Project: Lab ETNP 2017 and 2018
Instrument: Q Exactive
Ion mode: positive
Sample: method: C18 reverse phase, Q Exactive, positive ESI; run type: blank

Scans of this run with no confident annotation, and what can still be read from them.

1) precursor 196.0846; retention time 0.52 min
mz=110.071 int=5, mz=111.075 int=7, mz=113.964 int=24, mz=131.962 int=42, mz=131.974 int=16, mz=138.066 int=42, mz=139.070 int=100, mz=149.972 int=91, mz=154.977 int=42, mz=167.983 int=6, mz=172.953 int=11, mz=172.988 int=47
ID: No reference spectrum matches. Formula: undetermined. By mass alone: 138.066 C6H8N3O+, 110.071 C5H8N3+.

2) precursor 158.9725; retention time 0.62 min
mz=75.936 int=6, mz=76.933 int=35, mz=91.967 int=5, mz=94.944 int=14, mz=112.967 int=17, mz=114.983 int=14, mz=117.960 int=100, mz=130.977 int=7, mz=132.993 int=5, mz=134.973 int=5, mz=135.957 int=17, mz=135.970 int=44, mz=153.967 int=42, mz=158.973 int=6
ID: Reads as inorganic or metal-containing ion. Confidence 0.80.

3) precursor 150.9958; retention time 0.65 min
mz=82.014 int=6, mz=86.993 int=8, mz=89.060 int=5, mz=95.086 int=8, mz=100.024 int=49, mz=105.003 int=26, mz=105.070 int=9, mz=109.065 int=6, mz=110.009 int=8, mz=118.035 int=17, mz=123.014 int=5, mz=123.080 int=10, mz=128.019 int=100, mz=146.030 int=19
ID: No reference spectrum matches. Formula: undetermined.
